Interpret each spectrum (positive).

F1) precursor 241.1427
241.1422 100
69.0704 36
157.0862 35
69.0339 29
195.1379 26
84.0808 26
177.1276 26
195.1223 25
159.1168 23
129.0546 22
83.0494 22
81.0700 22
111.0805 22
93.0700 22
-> Losses from the precursor: CH2O2 to 195.1379, CH2O2 + H2O to 177.1276. Fragments with one fitting formula: 93.0700 C7H9+, 84.0808 C5H10N+, 81.0700 C6H9+, 69.0704 C5H9+, 69.0339 C4H5O+. Elutes at 159 s.

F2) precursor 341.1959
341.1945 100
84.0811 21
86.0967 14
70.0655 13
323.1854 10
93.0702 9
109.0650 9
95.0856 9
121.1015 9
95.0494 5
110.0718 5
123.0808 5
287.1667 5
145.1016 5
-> Losses from the precursor: H2O to 323.1854. Fragments with one fitting formula: 145.1016 C11H13+, 121.1015 C9H13+, 95.0856 C7H11+, 93.0702 C7H9+, 86.0967 C5H12N+, 84.0811 C5H10N+, 70.0655 C4H8N+. Elutes at 164 s.

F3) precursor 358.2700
86.0966 100 C5H12N+
199.1806 40 C11H23N2O+
227.1757 16 C12H23N2O2+
89.0599 13
245.1856 8 C12H25N2O3+
133.0861 7
204.0633 7
87.0999 6
84.0810 5 C5H10N+
316.1255 5
70.0655 5 C4H8N+
329.1154 4
200.1837 4
118.0862 3
-> Tentatively Leu-Leu-Ile, CCC(C)C(NC(=O)C(CC(C)C)NC(=O)C(N)CC(C)C)C(=O)O or a related isomer (C18H35N3O4, [M+H]+). (p = 0.51). Elutes at 159 s.

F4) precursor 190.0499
162.0552 100 C9H8NO2+
190.0500 97 precursor
167.9772 28
139.9822 14
163.0594 10
105.9630 8
101.0599 8
116.9663 6
130.0249 5
180.0619 5
173.0965 4
145.1013 4
73.0652 4
166.0465 4
-> [M+H]+ of C10H7NO3, probably Kynurenic acid, O=C(O)c1cc(=O)c2ccccc2[nH]1. Class: Quinolines and derivatives. A better scan would help confirm this. (p = 0.72). Elutes at 162 s.
Possible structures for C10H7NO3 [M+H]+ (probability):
Kynurenic acid, O=C(O)c1cc(=O)c2ccccc2[nH]1 0.72
none of these 0.28

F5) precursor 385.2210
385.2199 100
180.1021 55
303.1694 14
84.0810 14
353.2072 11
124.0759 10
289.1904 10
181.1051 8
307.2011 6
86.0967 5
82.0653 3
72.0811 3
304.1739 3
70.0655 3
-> Fragments with one fitting formula: 86.0967 C5H12N+, 84.0810 C5H10N+, 82.0653 C5H8N+, 72.0811 C4H10N+, 70.0655 C4H8N+. Elutes at 163 s.

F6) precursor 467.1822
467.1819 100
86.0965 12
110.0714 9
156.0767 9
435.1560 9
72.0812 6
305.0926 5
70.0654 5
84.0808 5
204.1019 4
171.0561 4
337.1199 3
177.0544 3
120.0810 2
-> Losses from the precursor: CH4O to 435.1560. Fragments with one fitting formula: 156.0767 C6H10N3O2+, 120.0810 C8H10N+, 86.0965 C5H12N+, 84.0808 C5H10N+, 72.0812 C4H10N+, 70.0654 C4H8N+. Candidate ion formulas, none certain: C26H23N6O3+ (93% of fragment height). Elutes at 159 s.

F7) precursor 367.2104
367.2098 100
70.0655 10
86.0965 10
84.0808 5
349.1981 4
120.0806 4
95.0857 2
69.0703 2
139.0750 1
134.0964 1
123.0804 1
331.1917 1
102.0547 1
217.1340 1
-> Fragments with one fitting formula: 134.0964 C9H12N+, 120.0806 C8H10N+, 102.0547 C4H8NO2+, 95.0857 C7H11+, 86.0965 C5H12N+, 84.0808 C5H10N+, 70.0655 C4H8N+, 69.0703 C5H9+. Elutes at 167 s.

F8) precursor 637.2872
311.1385 100 C18H19N2O3+
166.0864 92 C9H12NO2+
452.2184 92 C25H30N3O5+
164.0708 69 C9H10NO2+
313.1543 39 C18H21N2O3+
140.0707 38 C7H10NO2+
312.1440 34
337.1182 32 C19H17N2O4+
453.2218 27
339.1341 26 C19H19N2O4+
148.0758 25 C9H10NO+
307.1651 22 C16H23N2O4+
385.1395 19 C20H21N2O6+
287.1387 18 C16H19N2O3+
-> Tentative composition C33H41N4O9+. (p = 0.74). Elutes at 158 s.

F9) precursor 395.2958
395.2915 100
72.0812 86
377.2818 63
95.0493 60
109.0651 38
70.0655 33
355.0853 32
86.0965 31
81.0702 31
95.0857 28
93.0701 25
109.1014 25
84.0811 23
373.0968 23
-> Fragments with one fitting formula: 109.1014 C8H13+, 95.0857 C7H11+, 93.0701 C7H9+, 86.0965 C5H12N+, 84.0811 C5H10N+, 81.0702 C6H9+, 72.0812 C4H10N+, 70.0655 C4H8N+. Elutes at 165 s.

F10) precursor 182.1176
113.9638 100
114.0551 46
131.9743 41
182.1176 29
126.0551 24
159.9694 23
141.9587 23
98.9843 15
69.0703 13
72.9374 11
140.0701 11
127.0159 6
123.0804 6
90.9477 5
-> Tentative composition C10H16NO2+. A better scan would help confirm this. Much of the strong signal is not assigned to this ion. Elutes at 168 s.

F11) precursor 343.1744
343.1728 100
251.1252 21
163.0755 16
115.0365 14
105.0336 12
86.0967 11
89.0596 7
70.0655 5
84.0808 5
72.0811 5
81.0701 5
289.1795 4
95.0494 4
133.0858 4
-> Fragments with one fitting formula: 89.0596 C4H9O2+, 86.0967 C5H12N+, 84.0808 C5H10N+, 81.0701 C6H9+, 72.0811 C4H10N+, 70.0655 C4H8N+. Elutes at 160 s.

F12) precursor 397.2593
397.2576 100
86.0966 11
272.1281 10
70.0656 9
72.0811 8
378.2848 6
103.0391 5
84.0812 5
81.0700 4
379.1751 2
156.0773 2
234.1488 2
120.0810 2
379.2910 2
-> Fragments with one fitting formula: 120.0810 C8H10N+, 103.0391 C4H7O3+, 86.0966 C5H12N+, 84.0812 C5H10N+, 81.0700 C6H9+, 72.0811 C4H10N+, 70.0656 C4H8N+. Candidate ion formulas, none certain: C23H33N4O2+ (76% of fragment height). Elutes at 168 s.

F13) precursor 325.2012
261.0419 100
289.1788 24 C18H25O3+
307.1862 16
325.2005 15 precursor
81.0702 15 C6H9+
107.0858 14 C8H11+
67.0548 14 C5H7+
95.0857 13 C7H11+
97.0653 13 C6H9O+
123.0809 12 C8H11O+
93.0701 12 C7H9+
202.0843 12
109.0650 12 C7H9O+
262.0452 12
-> Tentative composition C18H29O5+. (p = 0.69). Elutes at 165 s.

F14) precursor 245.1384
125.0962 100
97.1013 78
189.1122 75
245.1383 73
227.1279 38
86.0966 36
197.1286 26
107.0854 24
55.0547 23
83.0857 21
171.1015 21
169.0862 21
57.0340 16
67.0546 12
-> Losses from the precursor: H2O to 227.1279, C6H10O5 to 83.0857. Fragments with one fitting formula: 107.0854 C8H11+, 97.1013 C7H13+, 86.0966 C5H12N+, 83.0857 C6H11+, 67.0546 C5H7+, 57.0340 C3H5O+, 55.0547 C4H7+. Elutes at 159 s.

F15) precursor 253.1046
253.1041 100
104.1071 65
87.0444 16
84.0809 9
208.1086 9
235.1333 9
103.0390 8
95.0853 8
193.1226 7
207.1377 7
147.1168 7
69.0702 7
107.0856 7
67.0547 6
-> Fragments with one fitting formula: 107.0856 C8H11+, 104.1071 C5H14NO+, 103.0390 C4H7O3+, 95.0853 C7H11+, 87.0444 C4H7O2+, 84.0809 C5H10N+, 69.0702 C5H9+, 67.0547 C5H7+. Elutes at 158 s.

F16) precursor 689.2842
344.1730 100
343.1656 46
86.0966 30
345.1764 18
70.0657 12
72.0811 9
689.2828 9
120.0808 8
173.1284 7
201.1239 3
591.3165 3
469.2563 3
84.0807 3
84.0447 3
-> Fragments with one fitting formula: 120.0808 C8H10N+, 86.0966 C5H12N+, 72.0811 C4H10N+, 70.0657 C4H8N+. Elutes at 169 s.

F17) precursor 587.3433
86.0966 100 C5H12N+
200.1394 77 C9H18N3O2+
72.0812 48 C4H10N+
228.1348 42 C10H18N3O3+
70.0655 39 C4H8N+
357.1773 29 C15H25N4O6+
118.0863 23 C5H12NO2+
102.0549 18 C4H8NO2+
116.0705 17 C5H10NO2+
183.1130 14 C9H15N2O2+
215.1397 14 C10H19N2O3+
84.0447 13 C4H6NO+
201.1236 13 C9H17N2O3+
243.1336 13 C11H19N2O4+
-> Tentative composition C26H47N6O9+. (p = 0.61). Elutes at 158 s.

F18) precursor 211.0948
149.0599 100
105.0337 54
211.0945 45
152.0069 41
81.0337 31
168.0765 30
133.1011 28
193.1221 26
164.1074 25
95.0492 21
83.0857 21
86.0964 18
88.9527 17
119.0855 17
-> Fragments with one fitting formula: 168.0765 C7H10N3O2+, 133.1011 C10H13+, 119.0855 C9H11+, 83.0857 C6H11+. Elutes at 167 s.

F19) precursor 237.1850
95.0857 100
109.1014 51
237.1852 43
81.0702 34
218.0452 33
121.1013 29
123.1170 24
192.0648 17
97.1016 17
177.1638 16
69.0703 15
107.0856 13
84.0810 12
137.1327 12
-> Losses from the precursor: C2H4O2 to 177.1638. Fragments with one fitting formula: 137.1327 C10H17+, 123.1170 C9H15+, 121.1013 C9H13+, 109.1014 C8H13+, 107.0856 C8H11+, 97.1016 C7H13+, 95.0857 C7H11+, 81.0702 C6H9+, 69.0703 C5H9+. Elutes at 161 s.

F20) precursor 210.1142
124.0758 100 C7H10NO+
210.1125 49 precursor
149.0599 47 C9H9O2+
164.1071 26 C10H14NO+
105.0335 25 C7H5O+
168.0772 21 C9H12O3+•
81.0337 17 C5H5O+
192.1022 17 C11H14NO2+
84.9598 15
152.0072 15
150.0661 13
81.0702 13 C6H9+
110.0715 12
193.1219 12
-> Tentative composition C11H16NO3+. (p = 0.61). Elutes at 161 s.

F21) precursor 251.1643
104.1072 100
81.0338 63 C5H5O+
81.0703 43 C6H9+
59.0497 36 C3H7O+
131.0860 32 C10H11+
95.0493 31 C6H7O+
233.1545 29 C15H21O2+
251.1621 28 precursor
119.0856 23 C9H11+
95.0855 20 C7H11+
121.0648 20 C8H9O+
91.0541 20 C7H7+
145.1015 20 C11H13+
147.1169 19 C11H15+
-> Composition C15H23O3+; not identified further. (p = 1.00). Elutes at 160 s.
Possible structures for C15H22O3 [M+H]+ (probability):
11-(furan-2-yl)undec-9-enoic acid, O=C(O)CCCCCCCC=CCc1ccco1 0.18
none of these 0.82

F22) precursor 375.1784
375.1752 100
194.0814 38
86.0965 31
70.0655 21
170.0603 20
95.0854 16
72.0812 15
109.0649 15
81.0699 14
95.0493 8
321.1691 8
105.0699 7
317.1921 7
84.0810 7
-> Fragments with one fitting formula: 105.0699 C8H9+, 95.0854 C7H11+, 86.0965 C5H12N+, 84.0810 C5H10N+, 81.0699 C6H9+, 72.0812 C4H10N+, 70.0655 C4H8N+. Elutes at 168 s.

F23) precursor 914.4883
86.0965 100 C5H12N+
187.1078 85 C8H15N2O3+
70.0655 83 C4H8N+
72.0811 27 C4H10N+
185.1287 22 C9H17N2O2+
157.1340 20 C8H17N2O+
217.1194 12
302.0979 11
84.0810 10 C5H10N+
229.1186 8
143.1185 8 C7H15N2O+
288.1535 8
171.1140 8 C8H15N2O2+
284.0853 8
-> Tentative composition C40H68N9O15+. A better scan would help confirm this. (p = 0.74). Elutes at 160 s.

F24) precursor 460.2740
150.0585 100 C5H12NO2S+
133.0318 39 C5H9O2S+
104.0528 37 C4H10NS+
86.0968 16 C5H12N+
56.0500 12 C3H6N+
70.0654 10 C4H8N+
102.0550 7 C4H8NO2+
125.0962 6 C8H13O+
72.0811 6 C4H10N+
180.1021 5 C10H14NO2+
84.0810 5 C5H10N+
189.1127 5 C9H17O4+
151.0618 5
275.2003 4 C18H27O2+
-> Ion C23H42NO6S+, likely [M+H]+ of C23H41NO6S; structure open. (p = 0.71). Elutes at 169 s.

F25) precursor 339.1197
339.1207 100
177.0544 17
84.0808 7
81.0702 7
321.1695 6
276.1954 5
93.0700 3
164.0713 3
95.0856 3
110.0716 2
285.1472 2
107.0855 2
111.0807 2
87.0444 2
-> Fragments with one fitting formula: 107.0855 C8H11+, 95.0856 C7H11+, 93.0700 C7H9+, 87.0444 C4H7O2+, 84.0808 C5H10N+, 81.0702 C6H9+. Elutes at 167 s.

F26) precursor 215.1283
133.1013 100 C10H13+
151.1120 60 C10H15O+
215.1280 53 precursor
109.1014 31 C8H13+
91.0543 19 C7H7+
161.0963 18 C11H13O+
179.1068 15 C11H15O2+
107.0855 15 C8H11+
134.1047 11
105.0700 11 C8H9+
67.0547 11 C5H7+
152.1151 10
169.1224 9 C10H17O2+
81.0701 8 C6H9+
-> A weak lead: FA 11:2;O2, C11H18O4, [M+H]+. (p = 0.60). Elutes at 163 s.

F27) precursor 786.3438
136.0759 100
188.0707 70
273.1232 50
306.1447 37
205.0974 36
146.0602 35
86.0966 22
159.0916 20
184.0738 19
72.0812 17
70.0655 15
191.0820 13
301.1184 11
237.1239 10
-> Fragments with one fitting formula: 159.0916 C10H11N2+, 86.0966 C5H12N+, 72.0812 C4H10N+, 70.0655 C4H8N+. Elutes at 161 s.

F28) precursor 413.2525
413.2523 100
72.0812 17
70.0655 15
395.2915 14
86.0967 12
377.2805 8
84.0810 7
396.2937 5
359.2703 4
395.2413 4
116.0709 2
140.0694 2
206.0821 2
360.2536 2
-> Losses from the precursor: H2O to 395.2413. Fragments with one fitting formula: 116.0709 C5H10NO2+, 86.0967 C5H12N+, 84.0810 C5H10N+, 72.0812 C4H10N+, 70.0655 C4H8N+. Elutes at 166 s.

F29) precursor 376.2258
323.1967 100 C17H27N2O4+
70.0655 64 C4H8N+
86.0966 64 C5H12N+
217.1370 54
200.1282 37 C10H18NO3+
263.1391 31 C14H19N2O3+
164.1073 28 C10H14NO+
104.0527 18
172.1163 16
72.0811 14 C4H10N+
183.1496 13 C10H19N2O+
166.1229 13 C10H16NO+
245.1315 13 C19H17+
359.2197 12 C20H29N3O3+•
-> Ion C20H30N3O4+, likely [M+H]+ of C20H29N3O4; structure open. (p = 0.71). Elutes at 158 s.

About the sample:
Sample origin: Mus musculus
Instrument: Q Exactive
Method: C18 UHPLC, Q Exactive, positive mode
Material: feces
Strain: C57BL/6N
Study: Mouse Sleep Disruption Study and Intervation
Keywords: Sleep Disruption
